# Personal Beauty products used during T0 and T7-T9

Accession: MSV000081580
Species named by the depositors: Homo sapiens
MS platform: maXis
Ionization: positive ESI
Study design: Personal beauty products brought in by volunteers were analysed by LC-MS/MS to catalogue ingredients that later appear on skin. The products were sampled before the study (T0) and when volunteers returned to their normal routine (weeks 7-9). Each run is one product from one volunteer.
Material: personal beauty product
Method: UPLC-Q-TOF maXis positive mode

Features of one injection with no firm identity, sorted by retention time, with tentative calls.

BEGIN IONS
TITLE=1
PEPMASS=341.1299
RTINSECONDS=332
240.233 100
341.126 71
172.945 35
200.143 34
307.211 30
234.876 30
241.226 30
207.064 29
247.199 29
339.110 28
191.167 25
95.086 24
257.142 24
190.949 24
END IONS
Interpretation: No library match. No formula scored well. Low-mass fragments fit 95.086 C7H11+.

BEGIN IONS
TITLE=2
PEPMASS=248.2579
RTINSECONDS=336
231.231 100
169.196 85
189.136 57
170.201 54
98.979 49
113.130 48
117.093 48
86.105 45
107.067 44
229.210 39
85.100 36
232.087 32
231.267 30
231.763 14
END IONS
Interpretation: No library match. No formula scored well. Neutral losses: NH3 to 231.231.

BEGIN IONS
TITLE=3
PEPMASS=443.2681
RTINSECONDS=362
363.312 100 C20H43O5+ (loss of SO3)
364.314 29
195.122 20 C8H19O5+
133.086 11 C6H13O3+
89.059 9 C4H9O2+
177.113 4
365.316 4
END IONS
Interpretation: [M+H]+ of C20H42O8S; probably CCCCCCCCCCCCOCCOCCOCCOCCOS(=O)(=O)O or a near isomer. Class: Organic sulfuric acids and derivatives. Confidence 0.75.
Chance of each structure for C20H42O8S [M+H]+: CCCCCCCCCCCCOCCOCCOCCOCCOS(=O)(=O)O (0.75); something else (0.25)

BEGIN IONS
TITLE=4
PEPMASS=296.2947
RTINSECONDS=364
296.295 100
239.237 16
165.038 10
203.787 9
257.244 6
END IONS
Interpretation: Tentative composition C19H38NO+.

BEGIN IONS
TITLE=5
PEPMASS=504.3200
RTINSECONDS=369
407.337 100 C22H47O6+ (loss of H3NO3S)
424.364 58
408.340 19
425.365 17
133.086 15 C6H13O3+
239.148 7
177.112 5 C8H17O4+
426.367 5
409.343 4
363.309 3
END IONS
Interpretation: [M+NH4]+ of C22H46O9S; a weak lead is C12-alkyl-5-ethoxy-sulfate, CCCCCCCCCCCCOCCOCCOCCOCCOCCOS(=O)(=O)O or something close to it. Confidence 0.62.
Chance of each structure for C22H46O9S [M+NH4]+: C12-alkyl-5-ethoxy-sulfate, CCCCCCCCCCCCOCCOCCOCCOCCOCCOS(=O)(=O)O (0.62); something else (0.38)

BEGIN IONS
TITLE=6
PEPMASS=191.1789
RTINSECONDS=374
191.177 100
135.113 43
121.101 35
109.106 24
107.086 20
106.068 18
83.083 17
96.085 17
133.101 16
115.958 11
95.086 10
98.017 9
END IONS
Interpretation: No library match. No formula scored well. Low-mass fragments fit 133.101 C10H13+, 121.101 C9H13+, 107.086 C8H11+, 95.086 C7H11+.

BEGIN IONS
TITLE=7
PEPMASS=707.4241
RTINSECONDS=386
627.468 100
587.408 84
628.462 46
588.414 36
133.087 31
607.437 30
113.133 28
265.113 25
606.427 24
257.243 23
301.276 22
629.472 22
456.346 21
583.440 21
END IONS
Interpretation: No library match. No formula scored well. Neutral losses: SO3 to 627.468. Low-mass fragments fit 113.133 C8H17+.

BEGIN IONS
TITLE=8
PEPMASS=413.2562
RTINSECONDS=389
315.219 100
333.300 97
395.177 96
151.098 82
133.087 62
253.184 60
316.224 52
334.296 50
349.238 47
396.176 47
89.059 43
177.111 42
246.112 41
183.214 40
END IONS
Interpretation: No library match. No formula scored well. Neutral losses: CH2O2 + H2O to 349.238, SO3 to 333.300. Low-mass fragments fit 89.059 C4H9O2+. Commonly read as 89.059 (polyethylene glycol unit), though other structures fit.

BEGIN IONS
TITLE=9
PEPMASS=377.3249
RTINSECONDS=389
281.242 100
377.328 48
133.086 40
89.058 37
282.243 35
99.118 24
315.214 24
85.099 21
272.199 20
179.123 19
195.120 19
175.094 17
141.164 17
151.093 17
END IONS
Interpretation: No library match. No formula scored well. Low-mass fragments fit 141.164 C10H21+, 99.118 C7H15+, 89.058 C4H9O2+. Commonly read as 89.058 (polyethylene glycol unit), though other structures fit.

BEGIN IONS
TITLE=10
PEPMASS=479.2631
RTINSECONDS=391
399.306 100 C21H44NaO5+ (loss of SO3)
400.311 31
401.309 14
254.148 8
377.159 7 C15H30NaO7S+
169.999 7
185.049 6 C5H13O5S+
453.187 6
396.271 6
394.358 5
400.878 5
431.169 5
399.360 5
414.214 5
END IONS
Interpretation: Ion C21H44NaO8S+, likely [M+Na]+ of C21H44O8S; structure open. Another ion of the same compound would help confirm this. Confidence 0.72.

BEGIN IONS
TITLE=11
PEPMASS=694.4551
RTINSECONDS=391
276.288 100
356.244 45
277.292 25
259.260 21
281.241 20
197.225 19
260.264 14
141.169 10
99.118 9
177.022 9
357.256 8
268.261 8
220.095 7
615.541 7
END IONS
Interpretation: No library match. No formula scored well. Low-mass fragments fit 99.118 C7H15+.

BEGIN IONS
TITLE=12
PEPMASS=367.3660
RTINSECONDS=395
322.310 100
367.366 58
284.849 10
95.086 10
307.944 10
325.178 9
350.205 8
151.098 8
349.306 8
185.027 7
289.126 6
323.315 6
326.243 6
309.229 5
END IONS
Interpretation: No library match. Formula candidates: C23H47N2O+ (score 0.15, explains 43%). Neutral losses: C2H7N to 322.310. Low-mass fragments fit 95.086 C7H11+.

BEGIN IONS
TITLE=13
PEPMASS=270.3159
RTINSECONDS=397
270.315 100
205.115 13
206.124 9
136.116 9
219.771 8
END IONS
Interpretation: Tentative composition C18H40N+.

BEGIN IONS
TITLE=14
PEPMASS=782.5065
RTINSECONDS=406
303.288 100 C18H39O3+
320.315 77
107.070 69 C4H11O3+
383.245 36
400.273 27 C22H42NOS2+
187.027 25 C4H11O6S+
325.270 23
702.539 20
304.293 16
703.523 13
321.317 12
133.086 12 C6H13O3+
385.244 10
405.226 9
END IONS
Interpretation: Tentative composition C36H80NO12S2+. Another ion of the same compound would help confirm this. Confidence 0.72.

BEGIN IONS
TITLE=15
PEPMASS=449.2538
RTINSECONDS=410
369.298 100 C20H42NaO4+ (loss of SO3)
370.300 25
449.255 18 C20H42NaO7S+ precursor
371.301 3
END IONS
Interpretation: Ion C20H42NaO7S+, likely [M+Na]+ of C20H42O7S; structure open. Another ion of the same compound would help confirm this. Confidence 0.78.

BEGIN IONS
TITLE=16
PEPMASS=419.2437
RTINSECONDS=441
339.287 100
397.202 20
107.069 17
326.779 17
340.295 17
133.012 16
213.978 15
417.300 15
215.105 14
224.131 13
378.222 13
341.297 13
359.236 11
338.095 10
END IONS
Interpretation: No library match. No formula scored well. Neutral losses: SO3 to 339.287. Low-mass fragments fit 107.069 C4H11O3+.

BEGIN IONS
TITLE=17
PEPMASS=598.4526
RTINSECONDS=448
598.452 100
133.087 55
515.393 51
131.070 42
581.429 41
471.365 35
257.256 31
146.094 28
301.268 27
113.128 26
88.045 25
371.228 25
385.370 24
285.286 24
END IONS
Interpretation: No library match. No formula scored well. Neutral losses: NH3 to 581.429.

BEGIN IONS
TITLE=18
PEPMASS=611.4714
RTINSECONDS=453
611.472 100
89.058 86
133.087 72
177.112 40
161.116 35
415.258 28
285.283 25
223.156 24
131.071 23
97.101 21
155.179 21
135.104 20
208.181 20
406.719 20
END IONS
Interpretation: Tentative composition C32H67O10+.

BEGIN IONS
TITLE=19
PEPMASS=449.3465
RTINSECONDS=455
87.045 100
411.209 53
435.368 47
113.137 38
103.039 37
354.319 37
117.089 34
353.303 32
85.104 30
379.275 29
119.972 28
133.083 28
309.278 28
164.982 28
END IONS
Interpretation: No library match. No formula scored well. Low-mass fragments fit 103.039 C4H7O3+, 87.045 C4H7O2+.

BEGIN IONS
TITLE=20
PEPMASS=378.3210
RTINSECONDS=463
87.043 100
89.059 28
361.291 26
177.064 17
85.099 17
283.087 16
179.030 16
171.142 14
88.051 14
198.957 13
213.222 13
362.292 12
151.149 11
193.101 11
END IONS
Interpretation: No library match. Formula candidates: C20H44NO5+ (score 0.60, explains 46%). The first would be C20H40O5 as [M+NH4]+. Assuming C20H44NO5+: main product ions: 213.222 C14H29O+, 151.149 C11H19+, 87.043 C4H7O2+.

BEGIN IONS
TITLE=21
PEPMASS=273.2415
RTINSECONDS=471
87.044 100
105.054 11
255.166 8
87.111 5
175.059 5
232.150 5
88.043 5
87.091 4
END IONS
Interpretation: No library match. Formula candidates: C16H33O3+ (score 0.59, explains 42%). The first would be C16H32O3 as [M+H]+. Assuming C16H33O3+: fragment formulas: 105.054 C4H9O3+, 87.044 C4H7O2+.

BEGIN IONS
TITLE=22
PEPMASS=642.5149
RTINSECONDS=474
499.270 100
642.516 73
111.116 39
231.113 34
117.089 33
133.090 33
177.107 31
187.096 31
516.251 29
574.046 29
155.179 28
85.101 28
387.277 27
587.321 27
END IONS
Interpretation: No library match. No formula scored well. Low-mass fragments fit 155.179 C11H23+, 111.116 C8H15+, 85.101 C6H13+.

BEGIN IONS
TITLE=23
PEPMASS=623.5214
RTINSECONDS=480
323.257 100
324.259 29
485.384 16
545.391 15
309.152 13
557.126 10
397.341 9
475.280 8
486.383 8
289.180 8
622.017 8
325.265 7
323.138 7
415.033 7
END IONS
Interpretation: Ion C36H72NaO6+, likely [2M+Na]+ of C18H36O3; structure open. Another ion of the same compound would help confirm this. Confidence 0.75.

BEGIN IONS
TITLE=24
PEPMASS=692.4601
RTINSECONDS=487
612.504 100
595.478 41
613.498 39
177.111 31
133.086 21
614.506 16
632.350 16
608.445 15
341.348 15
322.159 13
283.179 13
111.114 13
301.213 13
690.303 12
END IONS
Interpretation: Tentative composition C35H66NO12+. The call may need more than this one scan. Some main peaks are unassigned, so the spectrum may be mixed.

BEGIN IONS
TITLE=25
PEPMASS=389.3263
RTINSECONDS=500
375.348 100
87.044 52 C4H7O2+
89.059 42
151.097 38 C6H15O4+
133.085 16
107.069 10
141.164 9 C10H21+
313.335 8
99.120 8
151.120 8
88.047 7
289.021 7
127.151 7
80.953 7
END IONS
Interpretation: Ion formula C22H45O5+; adduct and structure open. Another ion of the same compound would help confirm this. Confidence 0.91.

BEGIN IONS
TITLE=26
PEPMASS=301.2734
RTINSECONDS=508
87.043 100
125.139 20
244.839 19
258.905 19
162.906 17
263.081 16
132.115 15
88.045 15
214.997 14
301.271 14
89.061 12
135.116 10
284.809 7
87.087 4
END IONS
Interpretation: Tentative composition C18H37O3+. Another ion of the same compound would help confirm this.

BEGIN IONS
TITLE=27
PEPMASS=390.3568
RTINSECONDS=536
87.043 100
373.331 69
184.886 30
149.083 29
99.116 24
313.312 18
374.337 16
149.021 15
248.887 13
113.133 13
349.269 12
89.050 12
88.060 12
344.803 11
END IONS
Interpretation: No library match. No formula scored well. Neutral losses: NH3 to 373.331. Low-mass fragments fit 113.133 C8H17+, 99.116 C7H15+, 87.043 C4H7O2+.

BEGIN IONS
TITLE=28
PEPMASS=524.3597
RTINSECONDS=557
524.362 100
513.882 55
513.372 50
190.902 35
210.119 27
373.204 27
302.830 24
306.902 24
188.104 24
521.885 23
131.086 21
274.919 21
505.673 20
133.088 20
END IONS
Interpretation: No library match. No formula scored well. Low-mass fragments fit 131.086 C10H11+.

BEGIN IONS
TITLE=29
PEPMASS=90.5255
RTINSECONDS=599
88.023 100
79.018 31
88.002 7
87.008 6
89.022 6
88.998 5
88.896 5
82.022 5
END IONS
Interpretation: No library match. No formula scored well.

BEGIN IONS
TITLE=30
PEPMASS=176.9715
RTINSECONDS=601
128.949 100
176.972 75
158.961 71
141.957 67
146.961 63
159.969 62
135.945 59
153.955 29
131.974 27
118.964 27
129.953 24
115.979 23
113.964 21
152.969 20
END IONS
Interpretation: Tentative composition CH7O6P2+.
